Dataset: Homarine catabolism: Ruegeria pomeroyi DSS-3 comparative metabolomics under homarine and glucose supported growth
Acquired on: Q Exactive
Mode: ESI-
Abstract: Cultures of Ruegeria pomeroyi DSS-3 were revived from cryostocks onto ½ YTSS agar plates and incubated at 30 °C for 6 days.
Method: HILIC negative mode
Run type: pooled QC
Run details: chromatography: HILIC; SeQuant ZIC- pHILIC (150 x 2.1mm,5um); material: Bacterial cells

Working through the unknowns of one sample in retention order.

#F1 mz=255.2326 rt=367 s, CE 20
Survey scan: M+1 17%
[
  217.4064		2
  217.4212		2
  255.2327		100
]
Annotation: Ion formula probably C16H31O2-. A better scan would help confirm this.

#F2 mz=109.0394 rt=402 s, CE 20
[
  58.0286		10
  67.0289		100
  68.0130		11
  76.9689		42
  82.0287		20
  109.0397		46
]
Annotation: Neutral losses: HCN to 82.0287, C2H2O to 67.0289.

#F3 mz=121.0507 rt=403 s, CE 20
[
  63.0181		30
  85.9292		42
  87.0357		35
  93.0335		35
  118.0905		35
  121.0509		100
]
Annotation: Ion formula probably C4H9O4-. Much of the strong signal is not assigned to this ion. The spectrum may be mixed.

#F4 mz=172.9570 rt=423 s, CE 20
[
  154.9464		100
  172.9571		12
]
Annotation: Reads as inorganic or metal-containing ion. A better scan would help confirm this.

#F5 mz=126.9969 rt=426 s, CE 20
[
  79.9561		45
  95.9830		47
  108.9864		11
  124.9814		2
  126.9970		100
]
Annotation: Reads as inorganic or metal-containing ion.

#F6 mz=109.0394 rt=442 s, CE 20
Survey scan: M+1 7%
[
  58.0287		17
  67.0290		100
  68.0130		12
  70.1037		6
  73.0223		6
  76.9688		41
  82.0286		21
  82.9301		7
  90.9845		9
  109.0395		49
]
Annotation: Neutral losses: HCN to 82.0286, C2H2O to 67.0290.

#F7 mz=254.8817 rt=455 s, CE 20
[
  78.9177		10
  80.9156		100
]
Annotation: Reads as inorganic or metal-containing ion.

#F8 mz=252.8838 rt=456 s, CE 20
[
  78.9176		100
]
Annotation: Reads as inorganic or metal-containing ion.
